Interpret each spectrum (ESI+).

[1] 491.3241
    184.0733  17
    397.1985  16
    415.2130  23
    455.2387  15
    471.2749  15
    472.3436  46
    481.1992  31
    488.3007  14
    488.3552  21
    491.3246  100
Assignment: Unassigned. RT 1.2 min.

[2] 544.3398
    184.0730  100 C5H15NO4P+
    397.2045  4
    415.2151  5
    471.2794  6
    472.3442  12
    481.2008  8
    491.3243  41
    503.2314  5
    520.3364  34
    544.3397  89 precursor
Assignment: A weak lead: LPC 20:4, C28H50NO7P, [M+H]+. Confidence 0.58. RT 1.2 min.

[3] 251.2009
    57.0332  7 C3H5O+ (C13H22O lost)
    59.0508  8
    121.1060  12
    133.0646  100 C9H9O+ (C7H18O lost)
    149.0254  19
    191.1776  16
    233.1900  12 C16H25O+ (H2O lost)
    249.1537  8
    249.1690  8
    251.2039  10 precursor
Assignment: Ion formula probably C16H27O2+. Confidence 0.86. RT 1.2 min.
Possible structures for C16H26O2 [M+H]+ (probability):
- Sclareolide, CC1(C)CCCC2(C)C1CCC1(C)OC(=O)CC12 0.22
- CC1CCC2C(C)(C)CCCC23OC(=O)CC13C 0.04
- CC1CCC2C(C)(C)CCCC23CC(=O)OC13C 0.04
- other 0.70

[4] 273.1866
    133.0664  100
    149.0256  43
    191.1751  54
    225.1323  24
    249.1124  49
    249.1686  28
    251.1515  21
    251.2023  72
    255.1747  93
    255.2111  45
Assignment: Unknown. RT 1.2 min.

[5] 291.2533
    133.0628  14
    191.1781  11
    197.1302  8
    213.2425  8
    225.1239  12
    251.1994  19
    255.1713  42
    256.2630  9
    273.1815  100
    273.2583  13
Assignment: Unassigned. RT 1.2 min.

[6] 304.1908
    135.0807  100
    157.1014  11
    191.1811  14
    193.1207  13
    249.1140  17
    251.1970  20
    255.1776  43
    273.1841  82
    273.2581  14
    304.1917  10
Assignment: Ion formula probably C18H26NO3+. RT 1.2 min.

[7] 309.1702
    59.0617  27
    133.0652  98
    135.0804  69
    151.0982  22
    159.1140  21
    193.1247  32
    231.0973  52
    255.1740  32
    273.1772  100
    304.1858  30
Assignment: By mass alone: 59.0617 C2H7N2+. RT 1.2 min.

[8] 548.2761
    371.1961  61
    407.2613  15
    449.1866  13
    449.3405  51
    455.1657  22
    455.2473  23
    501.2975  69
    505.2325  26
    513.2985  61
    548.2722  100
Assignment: Ion formula probably C27H44NNaO7P+. This ion alone may not settle the call. RT 1.3 min.

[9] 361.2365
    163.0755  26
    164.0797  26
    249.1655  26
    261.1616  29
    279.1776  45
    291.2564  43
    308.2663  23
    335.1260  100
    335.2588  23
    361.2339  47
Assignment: Ion formula probably C22H33O4+. Much of the strong signal is not assigned to this ion. RT 1.3 min.

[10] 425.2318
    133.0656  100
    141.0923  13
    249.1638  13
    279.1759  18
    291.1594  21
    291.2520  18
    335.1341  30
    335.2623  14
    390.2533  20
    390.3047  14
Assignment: Mass differences fit C6H10O4 to 279.1759. By mass alone: 141.0923 C8H13O2+. RT 1.3 min.

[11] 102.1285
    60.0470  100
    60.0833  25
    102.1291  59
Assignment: Ion formula probably C6H16N+. Much of the strong signal is not assigned to this ion. RT 1.3 min.

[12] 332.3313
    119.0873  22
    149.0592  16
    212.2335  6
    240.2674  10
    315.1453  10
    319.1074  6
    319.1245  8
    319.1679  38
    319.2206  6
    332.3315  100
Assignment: Ion formula probably C23H42N+. RT 1.3 min.

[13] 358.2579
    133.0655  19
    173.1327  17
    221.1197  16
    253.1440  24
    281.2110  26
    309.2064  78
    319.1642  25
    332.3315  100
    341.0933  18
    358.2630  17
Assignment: Ion formula probably C19H36NO5+. RT 1.3 min.

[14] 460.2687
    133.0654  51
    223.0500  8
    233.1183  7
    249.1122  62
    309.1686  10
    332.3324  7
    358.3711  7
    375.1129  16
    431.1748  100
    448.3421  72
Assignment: C26H38NO6+; most likely C26H34O6 as [M+NH4]+. No structure assigned. Much of the strong signal is not assigned to this ion. RT 1.3 min.

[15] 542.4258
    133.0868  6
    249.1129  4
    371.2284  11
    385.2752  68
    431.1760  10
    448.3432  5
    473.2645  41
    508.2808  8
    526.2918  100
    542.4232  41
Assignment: Ion formula probably C27H60NO9+. The call may need more than this one scan. Much of the strong signal is not assigned to this ion. RT 1.3 min.

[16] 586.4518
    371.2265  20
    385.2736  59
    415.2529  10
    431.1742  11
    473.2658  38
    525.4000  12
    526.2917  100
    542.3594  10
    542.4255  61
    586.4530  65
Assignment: Ion formula probably C29H64NO10+. This scan alone may not settle the call. Much of the strong signal is not assigned to this ion. RT 1.3 min.

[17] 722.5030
    133.0870  6 C6H13O3+
    371.2328  5 C19H33NO6+•
    385.2728  20 C25H37O3+
    473.2653  13
    526.2916  35
    542.4251  19 C34H56NO4+ (C3H16O8 lost)
    586.3531  7
    586.4518  34 C36H60NO5+ (CH12O7 lost)
    705.4780  11 C37H69O12+ (NH3 lost)
    722.5067  100 precursor
Assignment: Ion formula probably C37H72NO12+. This scan alone may not settle the call. Confidence 0.89. RT 1.3 min.

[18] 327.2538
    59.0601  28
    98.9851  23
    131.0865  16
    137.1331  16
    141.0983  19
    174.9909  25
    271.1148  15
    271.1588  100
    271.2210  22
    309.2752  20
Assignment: Ion formula probably C19H35O4+. The call may need more than this one scan. Much of the strong signal is not assigned to this ion. RT 1.4 min.

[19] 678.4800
    184.0744  6
    291.2305  9 C19H31O2+
    590.4252  19 C31H60NO9+ (C4H8O2 lost)
    605.3204  19
    610.3461  37
    617.4296  20 C33H61O10+ (C2H7NO lost)
    634.3615  7
    634.4510  100 C33H64NO10+ (C2H4O lost)
    661.4494  12 C35H65O11+ (NH3 lost)
    678.4755  98 precursor
Assignment: Ion formula probably C35H68NO11+. Confidence 0.65. RT 1.4 min.

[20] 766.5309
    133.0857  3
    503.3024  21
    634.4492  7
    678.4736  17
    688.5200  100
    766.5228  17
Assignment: Ion formula probably C39H76NO13+. This scan alone may not settle the call. RT 1.4 min.

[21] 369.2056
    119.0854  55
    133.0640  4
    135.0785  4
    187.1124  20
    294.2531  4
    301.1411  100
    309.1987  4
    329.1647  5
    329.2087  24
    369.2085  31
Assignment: Ion formula probably C23H29O4+. This scan alone may not settle the call. RT 1.4 min.

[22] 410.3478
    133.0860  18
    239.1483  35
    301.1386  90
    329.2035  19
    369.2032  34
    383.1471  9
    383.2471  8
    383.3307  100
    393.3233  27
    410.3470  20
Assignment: Ion formula probably C21H48NO6+. Much of the strong signal is not assigned to this ion. RT 1.4 min.

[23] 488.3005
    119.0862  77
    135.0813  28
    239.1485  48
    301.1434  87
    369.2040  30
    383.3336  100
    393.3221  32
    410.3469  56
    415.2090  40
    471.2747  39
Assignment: Mass differences fit NH3 to 471.2747. By mass alone: 135.0813 C9H11O+, 119.0862 C9H11+. RT 1.4 min.

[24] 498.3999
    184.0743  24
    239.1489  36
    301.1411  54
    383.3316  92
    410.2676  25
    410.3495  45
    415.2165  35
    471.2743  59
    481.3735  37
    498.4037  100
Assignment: Ion formula probably C25H56NO8+. The call may need more than this one scan. RT 1.4 min.

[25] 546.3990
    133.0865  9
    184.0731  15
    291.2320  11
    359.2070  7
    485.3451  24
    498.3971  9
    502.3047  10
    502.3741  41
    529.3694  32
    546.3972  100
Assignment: Mass differences fit CH4S to 498.3971. RT 1.4 min.

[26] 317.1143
    149.0233  100 C8H5O3+ (C8H17KO lost)
    150.0261  9
    151.0307  10
    205.0858  17 C12H13O3+ (C4H9KO lost)
    279.1606  7
    281.1760  6
    281.2069  7
    306.2507  11
    313.1447  10
    317.1154  81 precursor
Assignment: [M+K]+ of C16H22O4; probably Dibutyl phthalate, CCCCOC(=O)c1ccccc1C(=O)OCCCC or a near isomer. This scan alone may not settle the call. Confidence 0.80. RT 1.4 min.
Possible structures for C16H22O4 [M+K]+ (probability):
- Dibutyl phthalate, CCCCOC(=O)c1ccccc1C(=O)OCCCC 0.80
- other 0.20

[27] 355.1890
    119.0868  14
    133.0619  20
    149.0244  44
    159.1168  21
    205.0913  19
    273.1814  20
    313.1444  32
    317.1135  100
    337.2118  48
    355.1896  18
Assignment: Ion formula probably C22H27O4+. This ion alone may not settle the call. Much of the strong signal is not assigned to this ion. RT 1.4 min.

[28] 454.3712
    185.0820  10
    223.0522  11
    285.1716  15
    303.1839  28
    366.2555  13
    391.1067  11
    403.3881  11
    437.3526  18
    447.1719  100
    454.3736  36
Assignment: Ion formula probably C23H52NO7+. This scan alone may not settle the call. Much of the strong signal is not assigned to this ion. RT 1.5 min.

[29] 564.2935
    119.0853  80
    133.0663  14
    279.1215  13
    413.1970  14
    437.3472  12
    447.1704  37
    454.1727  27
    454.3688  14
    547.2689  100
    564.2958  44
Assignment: Mass differences fit NH3 to 547.2689. By mass alone: 119.0853 C9H11+. RT 1.5 min.

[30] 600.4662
    89.0612  3
    133.0866  8 C6H13O3+
    177.1124  5 C8H17O4+
    415.2543  29 C18H39O10+ (C12H27N lost)
    447.1687  3
    547.2687  10
    564.1877  2
    564.2994  3
    583.4368  4
    600.4679  100 precursor
Assignment: [M+NH4]+ of C30H62O10; probably Polidocanol, CCCCCCCCCCCCOCCOCCOCCOCCOCCOCCOCCOCCOCCO or a near isomer. Class: Organooxygen compounds. Confidence 0.81. RT 1.5 min.
Possible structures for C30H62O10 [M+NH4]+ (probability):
- Polidocanol, CCCCCCCCCCCCOCCOCCOCCOCCOCCOCCOCCOCCOCCO 0.81
- other 0.19

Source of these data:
Organism: Mus musculus
Run details: sex: male; time: 1 year old; method: QTOF positive mode; material: retinal tissue
Title: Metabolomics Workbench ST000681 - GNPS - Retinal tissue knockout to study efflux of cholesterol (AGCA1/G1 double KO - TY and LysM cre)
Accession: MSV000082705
